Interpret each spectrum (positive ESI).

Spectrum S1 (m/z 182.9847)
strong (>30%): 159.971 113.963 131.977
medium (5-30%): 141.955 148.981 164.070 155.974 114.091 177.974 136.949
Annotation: Reads as inorganic or metal-containing ion. This scan alone may not settle the call. Retention time: 683 s.

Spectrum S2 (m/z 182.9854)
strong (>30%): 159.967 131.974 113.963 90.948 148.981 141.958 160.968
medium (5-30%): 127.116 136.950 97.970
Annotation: Reads as inorganic or metal-containing ion. This scan alone may not settle the call. Retention time: 685 s.

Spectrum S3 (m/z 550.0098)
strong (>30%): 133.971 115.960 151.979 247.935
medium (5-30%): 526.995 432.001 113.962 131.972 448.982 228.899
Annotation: Reads as inorganic or metal-containing ion. This scan alone may not settle the call. Retention time: 686 s.

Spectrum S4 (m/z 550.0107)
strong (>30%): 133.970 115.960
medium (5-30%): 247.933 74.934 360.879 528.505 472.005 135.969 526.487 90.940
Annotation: Reads as inorganic or metal-containing ion. This scan alone may not settle the call. Retention time: 687 s.

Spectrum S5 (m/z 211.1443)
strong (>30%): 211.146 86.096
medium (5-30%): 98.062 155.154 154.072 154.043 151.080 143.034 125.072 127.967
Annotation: Likely formula C11H18N2O2 ([M+H]+, ion C11H19N2O2+). Retention time: 689 s.

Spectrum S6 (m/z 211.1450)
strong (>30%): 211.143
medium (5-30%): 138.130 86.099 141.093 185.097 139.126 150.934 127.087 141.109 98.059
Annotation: The ion is C11H19N2O2+. This scan alone may not settle the call. Retention time: 689 s.

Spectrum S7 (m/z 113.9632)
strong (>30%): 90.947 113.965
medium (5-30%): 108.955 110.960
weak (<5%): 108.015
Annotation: Likely iron adduct ion: FeC2H4NO+. This scan alone may not settle the call. Retention time: 691 s.

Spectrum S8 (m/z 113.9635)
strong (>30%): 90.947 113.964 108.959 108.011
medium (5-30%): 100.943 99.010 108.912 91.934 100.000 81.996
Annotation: Reads as inorganic or metal-containing ion. Retention time: 692 s.

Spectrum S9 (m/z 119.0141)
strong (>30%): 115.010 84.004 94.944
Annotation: Reads as inorganic or metal-containing ion. This scan alone may not settle the call. Retention time: 692 s.

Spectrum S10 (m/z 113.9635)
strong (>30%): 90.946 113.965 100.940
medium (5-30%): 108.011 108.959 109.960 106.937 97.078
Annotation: Reads as inorganic or metal-containing ion. Retention time: 693 s.

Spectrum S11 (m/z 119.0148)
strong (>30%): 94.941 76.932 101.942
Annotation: Reads as inorganic or metal-containing ion. This scan alone may not settle the call. Retention time: 696 s.

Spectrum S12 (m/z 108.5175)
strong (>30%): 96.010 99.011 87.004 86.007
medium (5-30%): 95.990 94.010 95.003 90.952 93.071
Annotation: No formula scored well. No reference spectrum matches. Retention time: 697 s.

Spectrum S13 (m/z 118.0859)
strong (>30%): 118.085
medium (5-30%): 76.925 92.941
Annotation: The ion is C5H12NO2+. This scan alone may not settle the call. Retention time: 698 s.

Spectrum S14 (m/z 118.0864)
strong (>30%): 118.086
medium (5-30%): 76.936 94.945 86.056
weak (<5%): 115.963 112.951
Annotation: Tentative composition C5H12NO2+. Retention time: 702 s.

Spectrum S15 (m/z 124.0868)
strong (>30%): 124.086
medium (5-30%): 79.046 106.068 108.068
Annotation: Likely formula C6H9N3 ([M+H]+, ion C6H10N3+). Retention time: 702 s.

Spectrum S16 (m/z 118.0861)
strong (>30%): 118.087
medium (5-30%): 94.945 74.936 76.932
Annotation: Tentative composition C5H12NO2+. Retention time: 703 s.

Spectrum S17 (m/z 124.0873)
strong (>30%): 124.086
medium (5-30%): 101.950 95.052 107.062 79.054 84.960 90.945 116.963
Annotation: Likely formula C6H9N3 ([M+H]+, ion C6H10N3+). Retention time: 733 s.

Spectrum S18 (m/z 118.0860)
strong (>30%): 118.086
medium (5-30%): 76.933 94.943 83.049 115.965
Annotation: Tentative composition C5H12NO2+. Retention time: 737 s.

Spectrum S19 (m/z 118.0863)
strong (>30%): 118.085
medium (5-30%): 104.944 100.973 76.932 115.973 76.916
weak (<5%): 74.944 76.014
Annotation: Tentative composition C5H12NO2+. Retention time: 742 s.

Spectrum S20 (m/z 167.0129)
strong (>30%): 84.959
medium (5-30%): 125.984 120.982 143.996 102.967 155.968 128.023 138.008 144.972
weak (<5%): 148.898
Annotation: Reads as inorganic or metal-containing ion. Retention time: 745 s.

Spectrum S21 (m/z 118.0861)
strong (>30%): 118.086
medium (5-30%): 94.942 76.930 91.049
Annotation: Tentative composition C5H12NO2+. Retention time: 746 s.

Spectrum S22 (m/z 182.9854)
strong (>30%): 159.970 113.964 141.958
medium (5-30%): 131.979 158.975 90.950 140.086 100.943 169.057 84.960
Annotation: Reads as inorganic or metal-containing ion. This scan alone may not settle the call. Retention time: 751 s.

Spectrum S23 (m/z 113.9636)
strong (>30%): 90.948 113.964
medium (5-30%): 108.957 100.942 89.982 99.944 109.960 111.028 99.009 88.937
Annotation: Reads as inorganic or metal-containing ion. Retention time: 752 s.

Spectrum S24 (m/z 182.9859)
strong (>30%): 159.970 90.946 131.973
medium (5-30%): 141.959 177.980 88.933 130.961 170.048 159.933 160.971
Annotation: Reads as inorganic or metal-containing ion. This scan alone may not settle the call. Retention time: 752 s.

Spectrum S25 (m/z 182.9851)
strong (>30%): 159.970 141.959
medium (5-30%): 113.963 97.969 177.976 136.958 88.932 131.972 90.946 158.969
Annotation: Reads as inorganic or metal-containing ion. This scan alone may not settle the call. Retention time: 753 s.

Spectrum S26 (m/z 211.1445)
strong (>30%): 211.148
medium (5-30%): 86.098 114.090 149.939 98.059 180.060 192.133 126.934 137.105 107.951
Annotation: Small ions: 86.098 C5H12N+. Possible markers: 86.098 (leucine or isoleucine immonium). No formula scored well. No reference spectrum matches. Retention time: 755 s.

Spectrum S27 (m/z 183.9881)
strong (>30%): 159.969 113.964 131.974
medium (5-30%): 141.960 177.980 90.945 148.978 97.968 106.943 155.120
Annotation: Reads as inorganic or metal-containing ion. Retention time: 756 s.

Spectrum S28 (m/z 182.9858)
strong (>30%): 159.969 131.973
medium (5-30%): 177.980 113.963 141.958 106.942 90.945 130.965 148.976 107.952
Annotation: Reads as inorganic or metal-containing ion. This scan alone may not settle the call. Retention time: 757 s.

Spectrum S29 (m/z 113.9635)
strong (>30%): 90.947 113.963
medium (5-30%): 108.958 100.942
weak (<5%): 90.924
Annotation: Reads as inorganic or metal-containing ion. Retention time: 759 s.

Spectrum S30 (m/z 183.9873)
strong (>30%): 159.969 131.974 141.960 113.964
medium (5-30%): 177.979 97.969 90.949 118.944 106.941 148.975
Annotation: Reads as inorganic or metal-containing ion. Retention time: 759 s.

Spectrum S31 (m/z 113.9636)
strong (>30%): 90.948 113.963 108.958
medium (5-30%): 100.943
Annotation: Reads as inorganic or metal-containing ion. Retention time: 760 s.

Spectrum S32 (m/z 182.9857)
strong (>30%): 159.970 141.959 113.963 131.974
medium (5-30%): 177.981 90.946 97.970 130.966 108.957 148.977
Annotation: Reads as inorganic or metal-containing ion. Retention time: 760 s.

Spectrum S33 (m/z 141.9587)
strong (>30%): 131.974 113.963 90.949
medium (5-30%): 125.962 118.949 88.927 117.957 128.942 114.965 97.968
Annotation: Reads as inorganic or metal-containing ion. This scan alone may not settle the call. Retention time: 760 s.

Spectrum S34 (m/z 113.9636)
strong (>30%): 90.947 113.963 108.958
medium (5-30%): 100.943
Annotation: Reads as inorganic or metal-containing ion. Retention time: 761 s.

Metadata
MS platform: maXis 4G
Run details: run type: blank
Data set: AMG Bloom Attack
Tags: bacteria, cultures, bloom
MassIVE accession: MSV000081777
